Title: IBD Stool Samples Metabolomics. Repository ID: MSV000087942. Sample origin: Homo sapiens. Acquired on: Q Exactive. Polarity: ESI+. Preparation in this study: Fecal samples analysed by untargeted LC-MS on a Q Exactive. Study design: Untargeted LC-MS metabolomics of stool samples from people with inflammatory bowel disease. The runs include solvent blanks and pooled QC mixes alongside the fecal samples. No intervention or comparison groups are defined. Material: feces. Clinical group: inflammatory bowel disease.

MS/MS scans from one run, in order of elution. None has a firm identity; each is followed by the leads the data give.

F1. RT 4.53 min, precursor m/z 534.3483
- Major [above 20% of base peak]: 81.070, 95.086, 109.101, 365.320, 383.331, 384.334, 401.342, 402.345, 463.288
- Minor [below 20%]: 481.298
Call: C27H52NO7S+; most likely C27H48O7S as [M+NH4]+. No structure assigned. Confidence 0.97.
Peak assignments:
m/z 81.070 C6H9+
m/z 95.086 C7H11+
m/z 109.101 C8H13+
m/z 463.288 C27H43O4S+
m/z 481.298 C27H45O5S+
Possible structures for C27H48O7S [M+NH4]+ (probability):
13% CC(CCCC(C)C1CCC2C3C(O)CC4CC(O)CCC4(C)C3CC(O)C12C)COS(=O)(=O)O (in silico)
87% not listed

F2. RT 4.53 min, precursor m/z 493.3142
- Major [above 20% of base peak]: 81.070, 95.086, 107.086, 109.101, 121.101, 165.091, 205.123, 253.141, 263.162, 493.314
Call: Small ions: 121.101 C9H13+, 109.101 C8H13+, 107.086 C8H11+, 95.086 C7H11+, 81.070 C6H9+. Tentative formulas, best first: C26H46NaO7+ 0.27. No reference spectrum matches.

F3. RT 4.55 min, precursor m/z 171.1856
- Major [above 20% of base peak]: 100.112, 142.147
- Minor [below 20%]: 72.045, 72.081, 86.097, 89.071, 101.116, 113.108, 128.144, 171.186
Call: C10H23N2+; most likely C10H22N2 as [M+H]+. No structure assigned. Confidence 0.89.
Peak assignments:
m/z 72.081 C4H10N+
m/z 86.097 C5H12N+
m/z 100.112 C6H14N+
m/z 113.108 C6H13N2+
m/z 128.144 C8H18N+
m/z 171.186 precursor
Possible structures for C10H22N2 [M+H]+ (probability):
17% N,N,N',N'-tetraethylethene-1,2-diamine, CCN(C=CN(CC)CC)CC
83% not listed

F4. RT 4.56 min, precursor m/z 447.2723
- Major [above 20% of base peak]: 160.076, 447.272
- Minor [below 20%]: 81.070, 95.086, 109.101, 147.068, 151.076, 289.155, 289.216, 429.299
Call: Ion formula C24H40NaO6+; adduct and structure open. This scan alone may not settle the call. Some main peaks are unassigned, so the spectrum may be mixed.

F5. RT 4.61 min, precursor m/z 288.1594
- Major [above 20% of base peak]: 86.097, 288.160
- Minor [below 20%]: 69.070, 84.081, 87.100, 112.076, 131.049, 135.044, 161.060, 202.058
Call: [M+H]+ of C17H21NO3; a weak lead is Piperanine, O=C(C=CCCc1ccc2c(c1)OCO2)N1CCCCC1 or something close to it. Confidence 0.62.
Peak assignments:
m/z 69.070 C5H9+
m/z 84.081 C5H10N+
m/z 86.097 C5H12N+
m/z 112.076 C6H10NO+
m/z 131.049 C9H7O+
m/z 135.044 C8H7O2+
m/z 161.060 C10H9O2+
m/z 288.160 precursor

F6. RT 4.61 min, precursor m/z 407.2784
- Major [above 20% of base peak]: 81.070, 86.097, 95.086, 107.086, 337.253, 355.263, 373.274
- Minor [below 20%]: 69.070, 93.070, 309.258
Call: Small ions: 107.086 C8H11+, 95.086 C7H11+, 93.070 C7H9+, 86.097 C5H12N+, 81.070 C6H9+, 69.070 C5H9+. No confident formula. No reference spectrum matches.

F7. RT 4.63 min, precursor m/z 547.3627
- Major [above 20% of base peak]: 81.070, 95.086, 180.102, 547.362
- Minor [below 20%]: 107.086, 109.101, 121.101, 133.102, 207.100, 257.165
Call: Best ion formula, uncertain: C32H51O7+. Confidence 0.57.
Peak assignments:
m/z 81.070 C6H9+
m/z 95.086 C7H11+
m/z 107.086 C8H11+
m/z 109.101 C8H13+
m/z 121.101 C9H13+
m/z 133.102 C10H13+
m/z 547.362 precursor

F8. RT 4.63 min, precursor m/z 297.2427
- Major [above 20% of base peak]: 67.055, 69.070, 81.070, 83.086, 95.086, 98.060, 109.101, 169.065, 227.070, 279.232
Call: Ion formula C18H33O3+; adduct and structure open. Confidence 0.99.
Peak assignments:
m/z 67.055 C5H7+
m/z 69.070 C5H9+
m/z 81.070 C6H9+
m/z 83.086 C6H11+
m/z 95.086 C7H11+
m/z 109.101 C8H13+
m/z 279.232 C18H31O2+

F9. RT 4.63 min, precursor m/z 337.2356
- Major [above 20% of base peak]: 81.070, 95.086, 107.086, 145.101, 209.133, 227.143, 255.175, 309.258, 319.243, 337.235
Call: Best ion formula, uncertain: C18H34NaO4+. Another ion of the same compound would help confirm this. Confidence 0.69.
Peak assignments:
m/z 81.070 C6H9+
m/z 95.086 C7H11+
m/z 107.086 C8H11+
m/z 145.101 C11H13+
m/z 337.235 precursor

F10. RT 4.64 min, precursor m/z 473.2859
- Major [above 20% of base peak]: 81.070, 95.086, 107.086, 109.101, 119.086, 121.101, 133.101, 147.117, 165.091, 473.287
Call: Tentative formulas, best first: C23H41N2O8+ 0.65. If C23H41N2O8+: fragments: 165.091 C10H13O2+, 147.117 C11H15+, 133.101 C10H13+, 121.101 C9H13+, 119.086 C9H11+, 109.101 C8H13+, 107.086 C8H11+, 95.086 C7H11+, 81.070 C6H9+. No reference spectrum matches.

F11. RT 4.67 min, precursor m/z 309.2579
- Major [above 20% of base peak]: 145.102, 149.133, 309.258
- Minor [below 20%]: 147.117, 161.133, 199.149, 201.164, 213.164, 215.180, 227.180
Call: Best ion formula, uncertain: C23H33+. This spectrum alone may not be enough to confirm it. Confidence 0.52.
Peak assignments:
m/z 145.102 C11H13+
m/z 147.117 C11H15+
m/z 149.133 C11H17+
m/z 161.133 C12H17+
m/z 199.149 C15H19+
m/z 201.164 C15H21+
m/z 213.164 C16H21+
m/z 215.180 C16H23+
m/z 227.180 C17H23+
m/z 309.258 precursor

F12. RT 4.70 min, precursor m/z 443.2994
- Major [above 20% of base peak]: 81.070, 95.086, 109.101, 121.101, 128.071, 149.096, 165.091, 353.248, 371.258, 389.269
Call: Neutral losses: 3 H2O to 389.269. Small ions: 149.096 C10H13O+, 128.071 C6H10NO2+, 121.101 C9H13+, 109.101 C8H13+, 95.086 C7H11+, 81.070 C6H9+. No confident formula. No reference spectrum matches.

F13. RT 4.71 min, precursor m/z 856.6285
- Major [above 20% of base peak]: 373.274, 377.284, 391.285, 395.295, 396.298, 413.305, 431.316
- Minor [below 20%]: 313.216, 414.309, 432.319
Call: No confident formula. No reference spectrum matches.

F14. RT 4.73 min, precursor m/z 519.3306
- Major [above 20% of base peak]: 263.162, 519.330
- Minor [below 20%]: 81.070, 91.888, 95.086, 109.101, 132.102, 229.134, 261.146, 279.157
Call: Small ions: 132.102 C6H14NO2+, 109.101 C8H13+, 95.086 C7H11+, 81.070 C6H9+. No confident formula. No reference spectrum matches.

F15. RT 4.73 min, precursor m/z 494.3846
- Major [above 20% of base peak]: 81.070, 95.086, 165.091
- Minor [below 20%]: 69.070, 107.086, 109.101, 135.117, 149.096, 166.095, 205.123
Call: Best ion formula, uncertain: C29H52NO5+. This scan alone may not settle the call. Confidence 0.79.
Peak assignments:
m/z 69.070 C5H9+
m/z 81.070 C6H9+
m/z 95.086 C7H11+
m/z 107.086 C8H11+
m/z 109.101 C8H13+
m/z 135.117 C10H15+
m/z 149.096 C10H13O+
m/z 165.091 C10H13O2+
m/z 205.123 C13H17O2+

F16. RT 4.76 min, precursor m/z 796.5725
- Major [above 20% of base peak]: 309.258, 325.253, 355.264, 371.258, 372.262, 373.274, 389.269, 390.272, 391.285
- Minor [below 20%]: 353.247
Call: Best ion formula, uncertain: C48H78NO8+. Confidence 0.61.
Peak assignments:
m/z 309.258 C23H33+
m/z 325.253 C23H33O+
m/z 353.247 C24H33O2+
m/z 355.264 C24H35O2+
m/z 371.258 C24H35O3+
m/z 373.274 C24H37O3+
m/z 389.269 C24H37O4+
m/z 391.285 C24H39O4+
Possible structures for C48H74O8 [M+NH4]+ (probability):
13% CC(CCC(=O)O)C1CCC2C3CCC4CC(OC(=O)CCC(C)C5CCC6C7C(O)CC8CC(O)CCC8(C)C7CC(=O)C56C)CCC4(C)C3CC(=O)C12C (in silico)
87% not listed

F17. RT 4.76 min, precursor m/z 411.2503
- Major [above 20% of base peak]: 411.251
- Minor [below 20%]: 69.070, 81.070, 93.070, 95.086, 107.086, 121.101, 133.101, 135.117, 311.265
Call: C24H36NaO4+; most likely C24H36O4 as [M+Na]+. No structure assigned. Confidence 0.71.
Peak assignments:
m/z 69.070 C5H9+
m/z 81.070 C6H9+
m/z 93.070 C7H9+
m/z 95.086 C7H11+
m/z 107.086 C8H11+
m/z 121.101 C9H13+
m/z 133.101 C10H13+
m/z 135.117 C10H15+
m/z 411.251 precursor

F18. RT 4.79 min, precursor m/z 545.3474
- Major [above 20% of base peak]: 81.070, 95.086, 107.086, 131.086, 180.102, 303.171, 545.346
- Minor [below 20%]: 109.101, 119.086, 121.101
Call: Best ion formula, uncertain: C32H49O7+. Confidence 0.55.
Peak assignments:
m/z 81.070 C6H9+
m/z 95.086 C7H11+
m/z 107.086 C8H11+
m/z 109.101 C8H13+
m/z 119.086 C9H11+
m/z 121.101 C9H13+
m/z 131.086 C10H11+
m/z 545.346 precursor

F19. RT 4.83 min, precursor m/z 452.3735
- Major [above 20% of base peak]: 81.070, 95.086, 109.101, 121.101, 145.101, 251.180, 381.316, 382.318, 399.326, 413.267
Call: C27H50NO4+; most likely C27H46O4 as [M+NH4]+. No structure assigned. Confidence 0.87.
Peak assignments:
m/z 81.070 C6H9+
m/z 95.086 C7H11+
m/z 109.101 C8H13+
m/z 121.101 C9H13+
m/z 145.101 C11H13+
m/z 381.316 C27H41O+
m/z 399.326 C27H43O2+
Possible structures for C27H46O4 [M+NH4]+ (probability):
8% CC(CO)CCCC(C)C1CCC2C3C(O)C=C4CC(O)CCC4(C)C3CC(O)C12C
5% 5-Cholestene-3beta,7alpha,12alpha,25-tetrol, CC(CCCC(C)(C)O)C1CCC2C3C(O)C=C4CC(O)CCC4(C)C3CC(O)C12C
87% not listed

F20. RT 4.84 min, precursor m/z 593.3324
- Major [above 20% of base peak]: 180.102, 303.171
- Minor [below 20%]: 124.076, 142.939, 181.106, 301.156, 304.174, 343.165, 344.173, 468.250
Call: [M+H]+ of C33H44N4O6; best candidate, uncertain: Urobilinogen, CCC1=C(C)C(Cc2[nH]c(Cc3[nH]c(CC4NC(=O)C(C)=C4CC)c(C)c3CCC(=O)O)c(CCC(=O)O)c2C)NC1=O. Confidence 0.64.
Peak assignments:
m/z 124.076 C7H10NO+
m/z 180.102 C10H14NO2+
m/z 303.171 C17H23N2O3+
m/z 343.165 C19H23N2O4+
m/z 344.173 C19H24N2O4+•
Possible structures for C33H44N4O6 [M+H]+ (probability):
64% Urobilinogen, CCC1=C(C)C(Cc2[nH]c(Cc3[nH]c(CC4NC(=O)C(C)=C4CC)c(C)c3CCC(=O)O)c(CCC(=O)O)c2C)NC1=O
6% CCC1=C(C)C(Cc2[nH]c(Cc3[nH]c(CC4NC(=O)C(CC)=C4C)c(C)c3CCC(=O)O)c(CCC(=O)O)c2C)NC1=O
30% not listed

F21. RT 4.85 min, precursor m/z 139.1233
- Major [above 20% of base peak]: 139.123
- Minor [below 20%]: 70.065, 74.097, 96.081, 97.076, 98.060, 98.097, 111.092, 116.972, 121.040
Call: Best ion formula, uncertain: C8H15N2+. Confidence 0.88.
Peak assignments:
m/z 70.065 C4H8N+
m/z 74.097 C4H12N+
m/z 96.081 C6H10N+
m/z 97.076 C5H9N2+
m/z 98.097 C6H12N+
m/z 111.092 C6H11N2+
m/z 139.123 precursor

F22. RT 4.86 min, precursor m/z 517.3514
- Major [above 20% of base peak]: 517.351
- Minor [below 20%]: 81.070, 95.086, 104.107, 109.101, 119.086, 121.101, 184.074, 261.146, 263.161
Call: Small ions: 121.101 C9H13+, 119.086 C9H11+, 109.101 C8H13+, 104.107 C5H14NO+, 95.086 C7H11+, 81.070 C6H9+. No confident formula. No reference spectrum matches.

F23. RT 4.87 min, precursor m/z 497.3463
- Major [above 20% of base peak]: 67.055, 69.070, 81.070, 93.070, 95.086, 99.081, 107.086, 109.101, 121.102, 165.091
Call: C28H49O7+; most likely C28H48O7 as [M+H]+. No structure assigned. This scan alone may not settle the call. Confidence 0.70.
Peak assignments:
m/z 67.055 C5H7+
m/z 69.070 C5H9+
m/z 81.070 C6H9+
m/z 93.070 C7H9+
m/z 95.086 C7H11+
m/z 99.081 C6H11O+
m/z 107.086 C8H11+
m/z 109.101 C8H13+
m/z 121.102 C9H13+
m/z 165.091 C10H13O2+

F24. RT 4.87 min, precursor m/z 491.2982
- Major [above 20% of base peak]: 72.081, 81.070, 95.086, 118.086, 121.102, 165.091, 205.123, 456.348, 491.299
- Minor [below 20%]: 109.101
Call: Best ion formula, uncertain: C26H44NaO7+. Another ion of the same compound would help confirm this. Confidence 0.76.
Peak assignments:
m/z 81.070 C6H9+
m/z 95.086 C7H11+
m/z 109.101 C8H13+
m/z 121.102 C9H13+
m/z 165.091 C10H13O2+
m/z 205.123 C13H17O2+
m/z 491.299 precursor

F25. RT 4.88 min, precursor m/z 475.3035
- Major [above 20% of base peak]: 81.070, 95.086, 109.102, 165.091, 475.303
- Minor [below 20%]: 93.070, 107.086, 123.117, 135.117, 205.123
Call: Small ions: 165.091 C10H13O2+, 135.117 C10H15+, 123.117 C9H15+, 109.102 C8H13+, 107.086 C8H11+, 95.086 C7H11+, 93.070 C7H9+, 81.070 C6H9+. Tentative formulas, best first: C26H44NaO6+ 0.32. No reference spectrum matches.

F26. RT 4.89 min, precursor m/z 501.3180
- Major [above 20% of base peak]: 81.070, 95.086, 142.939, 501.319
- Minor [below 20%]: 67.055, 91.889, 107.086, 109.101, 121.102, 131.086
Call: Best ion formula, uncertain: C28H46NaO6+. Another ion of the same compound would help confirm this. Confidence 0.53.
Peak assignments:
m/z 67.055 C5H7+
m/z 81.070 C6H9+
m/z 95.086 C7H11+
m/z 107.086 C8H11+
m/z 109.101 C8H13+
m/z 121.102 C9H13+
m/z 131.086 C10H11+
m/z 501.319 precursor

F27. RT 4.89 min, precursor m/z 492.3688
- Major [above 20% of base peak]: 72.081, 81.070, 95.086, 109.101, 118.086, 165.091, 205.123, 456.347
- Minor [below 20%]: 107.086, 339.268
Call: [M+H]+ of C29H49NO5; a weak lead is Val-UDCA, CC(C)C(NC(=O)CCC(C)C1CCC2C3C(O)CC4CC(O)CCC4(C)C3CCC12C)C(=O)O or something close to it. Class: Steroids and steroid derivatives. Confidence 0.68.
Peak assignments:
m/z 72.081 C4H10N+
m/z 81.070 C6H9+
m/z 95.086 C7H11+
m/z 107.086 C8H11+
m/z 109.101 C8H13+
m/z 118.086 C5H12NO2+
m/z 165.091 C10H13O2+
m/z 205.123 C13H17O2+
m/z 456.347 C29H46NO3+

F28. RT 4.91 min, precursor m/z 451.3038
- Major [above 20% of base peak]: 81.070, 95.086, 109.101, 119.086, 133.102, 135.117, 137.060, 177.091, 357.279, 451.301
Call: Small ions: 137.060 C8H9O2+, 135.117 C10H15+, 133.102 C10H13+, 119.086 C9H11+, 109.101 C8H13+, 95.086 C7H11+, 81.070 C6H9+. No confident formula. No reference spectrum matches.

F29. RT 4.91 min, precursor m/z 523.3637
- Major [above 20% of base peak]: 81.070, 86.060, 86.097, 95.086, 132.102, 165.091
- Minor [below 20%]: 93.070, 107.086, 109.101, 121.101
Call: Small ions: 165.091 C10H13O2+, 132.102 C6H14NO2+, 121.101 C9H13+, 109.101 C8H13+, 107.086 C8H11+, 95.086 C7H11+, 93.070 C7H9+, 86.097 C5H12N+, 86.060 C4H8NO+, 81.070 C6H9+. No confident formula. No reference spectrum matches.

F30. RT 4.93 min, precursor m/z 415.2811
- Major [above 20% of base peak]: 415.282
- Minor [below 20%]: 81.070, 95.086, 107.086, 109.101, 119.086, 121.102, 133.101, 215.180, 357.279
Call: [M+Na]+ of C24H40O4; best candidate, uncertain: Deoxycholic acid, CC(CCC(=O)O)C1CCC2C3CCC4CC(O)CCC4(C)C3CC(O)C12C. Confidence 0.63.
Peak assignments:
m/z 81.070 C6H9+
m/z 95.086 C7H11+
m/z 107.086 C8H11+
m/z 109.101 C8H13+
m/z 119.086 C9H11+
m/z 121.102 C9H13+
m/z 133.101 C10H13+
m/z 215.180 C16H23+
m/z 357.279 C24H37O2+
m/z 415.282 precursor
Possible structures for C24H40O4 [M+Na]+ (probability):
63% Deoxycholic acid, CC(CCC(=O)O)C1CCC2C3CCC4CC(O)CCC4(C)C3CC(O)C12C
37% not listed

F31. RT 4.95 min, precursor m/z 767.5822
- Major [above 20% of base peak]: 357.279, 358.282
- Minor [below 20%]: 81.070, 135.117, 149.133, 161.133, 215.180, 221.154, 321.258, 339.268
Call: [M+H]+ of C48H78O7; a weak lead is CC(CCC(=O)OC1CCC2(C)C(CCC3C2CC(O)C2(C)C(C(C)CCC(=O)O)CCC32)C1)C1CCC2C3CCC4CC(O)CCC4(C)C3CC(O)C12C or something close to it. Confidence 0.51.
Peak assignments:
m/z 81.070 C6H9+
m/z 135.117 C10H15+
m/z 149.133 C11H17+
m/z 161.133 C12H17+
m/z 215.180 C16H23+
m/z 221.154 C14H21O2+
m/z 321.258 C24H33+
m/z 339.268 C24H35O+
m/z 357.279 C24H37O2+

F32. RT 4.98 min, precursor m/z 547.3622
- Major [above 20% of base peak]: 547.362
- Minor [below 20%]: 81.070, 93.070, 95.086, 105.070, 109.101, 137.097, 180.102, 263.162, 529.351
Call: Neutral losses: H2O to 529.351. Small ions: 137.097 C9H13O+, 109.101 C8H13+, 105.070 C8H9+, 95.086 C7H11+, 93.070 C7H9+, 81.070 C6H9+. Tentative formulas, best first: C30H52NaO7+ 0.08. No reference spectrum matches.

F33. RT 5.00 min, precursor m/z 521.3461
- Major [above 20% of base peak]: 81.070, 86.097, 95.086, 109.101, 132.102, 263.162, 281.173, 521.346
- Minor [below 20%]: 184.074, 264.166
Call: Small ions: 132.102 C6H14NO2+, 109.101 C8H13+, 95.086 C7H11+, 86.097 C5H12N+, 81.070 C6H9+. No confident formula. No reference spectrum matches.

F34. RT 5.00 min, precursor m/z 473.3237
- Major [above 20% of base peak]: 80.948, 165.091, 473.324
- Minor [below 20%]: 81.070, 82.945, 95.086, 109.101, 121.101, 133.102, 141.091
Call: [M+Na]+ of C27H46O5, probably trihydroxycholestanoic acid, CC(CCCC(C)C1CCC2C3C(O)CC4CC(O)CCC4(C)C3CC(O)C12C)C(=O)O. Another ion of the same compound would help confirm this. Confidence 0.70.
Peak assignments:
m/z 81.070 C6H9+
m/z 95.086 C7H11+
m/z 109.101 C8H13+
m/z 121.101 C9H13+
m/z 133.102 C10H13+
m/z 141.091 C8H13O2+
m/z 165.091 C10H13O2+
m/z 473.324 precursor
